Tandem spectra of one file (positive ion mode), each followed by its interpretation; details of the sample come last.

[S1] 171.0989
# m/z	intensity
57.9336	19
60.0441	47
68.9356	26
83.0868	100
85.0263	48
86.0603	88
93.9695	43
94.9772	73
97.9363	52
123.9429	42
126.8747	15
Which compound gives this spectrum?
No formula scored well. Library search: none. tR 100.8 min.

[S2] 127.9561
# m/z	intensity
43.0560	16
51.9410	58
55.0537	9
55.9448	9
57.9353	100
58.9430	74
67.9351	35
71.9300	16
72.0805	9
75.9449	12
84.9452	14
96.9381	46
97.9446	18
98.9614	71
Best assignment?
Reads as inorganic or metal-containing ion. (p = 0.80). tR 100.9 min.

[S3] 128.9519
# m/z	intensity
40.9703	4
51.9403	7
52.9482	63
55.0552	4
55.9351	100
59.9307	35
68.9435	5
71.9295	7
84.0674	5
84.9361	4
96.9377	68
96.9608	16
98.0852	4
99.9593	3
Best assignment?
Reads as inorganic or metal-containing ion. (p = 0.80). tR 100.9 min.

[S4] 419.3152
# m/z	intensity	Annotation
43.0537	12	C3H7+
57.0698	47	C4H9+
64.9758	7
71.0591	3
71.0852	100	C5H11+
72.0867	10
85.1008	46	C6H13+
121.0275	10	C7H5O2+
139.9163	4
149.0218	81
150.0602	2
238.9599	3
279.8152	6
283.0044	3
What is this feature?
[M+H]+ of C26H42O4; a weak lead is Diisononyl phthalate, CC(C)CCCCCCOC(=O)c1ccccc1C(=O)OCCCCCCC(C)C or something close to it. A better scan would help confirm this. (p = 0.65). tR 100.9 min.
Structure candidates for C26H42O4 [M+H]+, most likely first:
  0.34 Diisononyl phthalate, CC(C)CCCCCCOC(=O)c1ccccc1C(=O)OCCCCCCC(C)C
  0.08 Bis(3,5,5-trimethylhexyl) phthalate, CC(CCOC(=O)c1ccccc1C(=O)OCCC(C)CC(C)(C)C)CC(C)(C)C
  0.06 CC(C)CCCCCCCOC(=O)c1ccccc1C(=O)OCCCCCC(C)C
  0.03 Dinonyl phthalate, CCCCCCCCCOC(=O)c1ccccc1C(=O)OCCCCCCCCC
  0.03 bis(2,6-dimethylheptyl) benzene-1,2-dicarboxylate, CC(C)CCCC(C)COC(=O)c1ccccc1C(=O)OCC(C)CCCC(C)C
  0.46 none of these

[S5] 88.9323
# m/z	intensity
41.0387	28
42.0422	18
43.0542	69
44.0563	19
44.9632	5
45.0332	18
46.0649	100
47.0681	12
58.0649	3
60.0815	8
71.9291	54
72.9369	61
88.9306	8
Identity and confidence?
Likely iron adduct ion: FeHO2+. (p = 0.97). tR 101.1 min.

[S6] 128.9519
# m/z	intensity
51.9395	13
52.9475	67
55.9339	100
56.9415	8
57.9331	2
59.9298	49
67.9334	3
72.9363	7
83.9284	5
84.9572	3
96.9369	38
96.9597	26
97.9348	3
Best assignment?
Reads as inorganic or metal-containing ion. (p = 0.80). tR 101.2 min.

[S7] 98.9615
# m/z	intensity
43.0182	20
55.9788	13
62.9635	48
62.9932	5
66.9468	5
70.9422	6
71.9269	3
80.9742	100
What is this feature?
Reads as inorganic or metal-containing ion. (p = 0.80). tR 101.3 min.

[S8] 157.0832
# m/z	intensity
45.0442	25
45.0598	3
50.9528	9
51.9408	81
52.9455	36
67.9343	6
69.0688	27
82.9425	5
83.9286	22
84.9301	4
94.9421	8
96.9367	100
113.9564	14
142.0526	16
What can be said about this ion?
Reads as inorganic or metal-containing ion. (p = 0.80). tR 101.3 min.

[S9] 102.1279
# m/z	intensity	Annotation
41.0387	3
44.0505	13
46.0292	8
46.0655	47	C2H8N+ (C4H8 lost)
57.0699	6	C4H9+ (C2H7N lost)
58.0656	100	C3H8N+ (C3H8 lost)
72.0449	3
72.0813	18	C4H10N+ (C2H6 lost)
74.0970	49	C4H12N+ (C2H4 lost)
87.0690	4
102.1273	58	C6H16N+ precursor
Best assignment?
[M+H]+ of C6H15N; a weak lead is Triethylamine, CCN(CC)CC or something close to it. (p = 0.50). tR 101.4 min.
Structure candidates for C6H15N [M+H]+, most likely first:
  0.48 Triethylamine, CCN(CC)CC
  0.52 none of these

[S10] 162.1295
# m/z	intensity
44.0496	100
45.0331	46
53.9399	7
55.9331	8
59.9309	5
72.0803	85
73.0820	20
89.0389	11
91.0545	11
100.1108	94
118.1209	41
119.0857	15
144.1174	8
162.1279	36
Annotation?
Low-mass fragments fit 119.0857 C9H11+, 91.0545 C7H7+, 89.0389 C7H5+, 72.0803 C4H10N+, 44.0496 C2H6N+. No formula scored well. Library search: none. tR 101.4 min.

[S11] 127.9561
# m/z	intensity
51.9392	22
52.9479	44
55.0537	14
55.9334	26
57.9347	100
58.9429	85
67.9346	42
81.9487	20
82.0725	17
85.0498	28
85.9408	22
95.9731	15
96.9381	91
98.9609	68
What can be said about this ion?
Reads as inorganic or metal-containing ion. (p = 0.80). tR 101.5 min.

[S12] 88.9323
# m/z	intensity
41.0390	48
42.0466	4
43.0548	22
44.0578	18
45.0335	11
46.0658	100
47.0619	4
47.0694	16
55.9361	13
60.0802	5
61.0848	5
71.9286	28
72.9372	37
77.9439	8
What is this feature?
Likely iron adduct ion: FeHO2+. (p = 0.97). tR 101.7 min.

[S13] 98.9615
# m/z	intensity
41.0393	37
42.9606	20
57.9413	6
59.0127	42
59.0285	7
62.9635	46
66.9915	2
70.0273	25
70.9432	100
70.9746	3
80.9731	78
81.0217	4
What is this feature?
Reads as inorganic or metal-containing ion. (p = 0.80). tR 101.8 min.

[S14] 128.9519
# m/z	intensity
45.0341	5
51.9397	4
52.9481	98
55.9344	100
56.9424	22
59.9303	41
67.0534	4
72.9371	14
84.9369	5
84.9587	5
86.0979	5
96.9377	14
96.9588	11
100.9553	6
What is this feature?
Reads as inorganic or metal-containing ion. (p = 0.80). tR 101.8 min.

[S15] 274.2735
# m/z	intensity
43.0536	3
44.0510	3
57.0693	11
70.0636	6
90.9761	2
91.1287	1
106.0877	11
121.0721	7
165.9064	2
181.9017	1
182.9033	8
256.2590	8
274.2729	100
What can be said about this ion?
Composition C16H36NO2+; not identified further. tR 101.9 min.

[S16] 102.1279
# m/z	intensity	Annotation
41.0382	9	C3H5+ (C3H11N lost)
44.0496	4
45.0333	4
46.0287	8
46.0650	56	C2H8N+ (C4H8 lost)
57.0696	12	C4H9+ (C2H7N lost)
58.0649	100	C3H8N+ (C3H8 lost)
69.9823	2
70.0656	2
72.0803	17	C4H10N+ (C2H6 lost)
73.9302	3
74.0959	50	C4H12N+ (C2H4 lost)
102.1273	56	C6H16N+ precursor
What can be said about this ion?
[M+H]+ of C6H15N; a weak lead is Triethylamine, CCN(CC)CC or something close to it. (p = 0.50). tR 101.9 min.
Structure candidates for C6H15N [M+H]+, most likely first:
  0.47 Triethylamine, CCN(CC)CC
  0.53 none of these

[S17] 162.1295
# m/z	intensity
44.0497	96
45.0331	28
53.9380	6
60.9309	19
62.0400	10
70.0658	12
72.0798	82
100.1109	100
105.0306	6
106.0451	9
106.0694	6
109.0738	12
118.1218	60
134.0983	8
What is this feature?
Low-mass fragments fit 72.0798 C4H10N+, 70.0658 C4H8N+, 44.0497 C2H6N+. No formula scored well. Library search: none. tR 102.0 min.

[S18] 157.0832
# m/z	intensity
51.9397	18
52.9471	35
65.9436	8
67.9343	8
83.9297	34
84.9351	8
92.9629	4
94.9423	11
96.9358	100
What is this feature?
Reads as inorganic or metal-containing ion. (p = 0.80). tR 102.0 min.

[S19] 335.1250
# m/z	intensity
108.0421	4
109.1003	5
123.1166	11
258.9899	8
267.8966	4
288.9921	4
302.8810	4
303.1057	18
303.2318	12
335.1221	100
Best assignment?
Low-mass fragments fit 123.1166 C9H15+, 109.1003 C8H13+. No formula scored well. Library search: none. tR 102.1 min.

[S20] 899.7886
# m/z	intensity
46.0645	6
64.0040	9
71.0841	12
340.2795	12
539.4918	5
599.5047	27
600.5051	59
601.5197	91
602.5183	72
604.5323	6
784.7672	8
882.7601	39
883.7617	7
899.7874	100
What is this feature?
Composition C57H104NO6+; not identified further. What was isolated is the M+1 isotope of that ion. tR 102.1 min.

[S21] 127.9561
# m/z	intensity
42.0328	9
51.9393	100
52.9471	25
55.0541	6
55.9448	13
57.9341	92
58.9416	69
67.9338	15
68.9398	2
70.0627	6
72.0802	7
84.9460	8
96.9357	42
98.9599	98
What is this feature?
Reads as inorganic or metal-containing ion. (p = 0.80). tR 102.2 min.

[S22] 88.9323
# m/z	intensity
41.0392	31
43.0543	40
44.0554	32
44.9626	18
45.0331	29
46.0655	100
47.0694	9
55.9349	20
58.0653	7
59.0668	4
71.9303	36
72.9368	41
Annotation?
Likely iron adduct ion: FeHO2+. (p = 0.97). tR 102.3 min.

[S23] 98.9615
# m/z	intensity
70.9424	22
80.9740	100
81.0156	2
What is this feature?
Reads as inorganic or metal-containing ion. A better scan would help confirm this. (p = 0.78). tR 102.4 min.

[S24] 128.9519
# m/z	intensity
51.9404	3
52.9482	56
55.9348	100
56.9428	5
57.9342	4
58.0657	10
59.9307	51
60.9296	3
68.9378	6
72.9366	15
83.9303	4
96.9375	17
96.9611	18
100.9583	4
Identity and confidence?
Reads as inorganic or metal-containing ion. (p = 0.80). tR 102.5 min.

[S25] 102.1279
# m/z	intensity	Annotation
41.0387	12	C3H5+ (C3H11N lost)
44.0500	15	C2H6N+ (C4H10 lost)
46.0287	8
46.0655	63	C2H8N+ (C4H8 lost)
56.0570	2
57.0443	4
58.0654	100	C3H8N+ (C3H8 lost)
72.0816	26	C4H10N+ (C2H6 lost)
72.9366	5
73.0880	3
74.0966	53	C4H12N+ (C2H4 lost)
83.9284	5
102.1273	79	C6H16N+ precursor
Identity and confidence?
[M+H]+ of C6H15N; a weak lead is Triethylamine, CCN(CC)CC or something close to it. Likely class: Organonitrogen compounds. (p = 0.50). tR 102.5 min.
Structure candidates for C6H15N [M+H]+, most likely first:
  0.47 Triethylamine, CCN(CC)CC
  0.53 none of these

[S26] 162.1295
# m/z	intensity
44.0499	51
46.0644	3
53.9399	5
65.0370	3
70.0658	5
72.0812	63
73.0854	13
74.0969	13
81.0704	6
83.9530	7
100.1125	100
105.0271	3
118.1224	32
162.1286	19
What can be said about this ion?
Low-mass fragments fit 81.0704 C6H9+, 72.0812 C4H10N+, 70.0658 C4H8N+, 44.0499 C2H6N+. No formula scored well. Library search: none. tR 102.6 min.

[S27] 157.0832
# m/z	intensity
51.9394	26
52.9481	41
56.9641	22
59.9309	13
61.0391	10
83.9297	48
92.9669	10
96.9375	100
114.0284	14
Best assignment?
Reads as inorganic or metal-containing ion. (p = 0.80). tR 102.6 min.

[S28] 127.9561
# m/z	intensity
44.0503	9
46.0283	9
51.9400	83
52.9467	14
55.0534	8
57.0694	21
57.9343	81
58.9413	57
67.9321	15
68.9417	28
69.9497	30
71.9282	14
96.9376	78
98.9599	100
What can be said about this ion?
Reads as inorganic or metal-containing ion. (p = 0.80). tR 102.8 min.

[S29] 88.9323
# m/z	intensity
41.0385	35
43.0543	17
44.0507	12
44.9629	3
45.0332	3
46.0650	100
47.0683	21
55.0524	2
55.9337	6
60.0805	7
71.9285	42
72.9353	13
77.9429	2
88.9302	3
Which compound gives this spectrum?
Likely iron adduct ion: FeHO2+. (p = 0.97). tR 102.9 min.

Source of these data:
Organism or sample type: Homo sapiens
Mass spectrometer: 6545 Q-TOF LC/MS
Dataset: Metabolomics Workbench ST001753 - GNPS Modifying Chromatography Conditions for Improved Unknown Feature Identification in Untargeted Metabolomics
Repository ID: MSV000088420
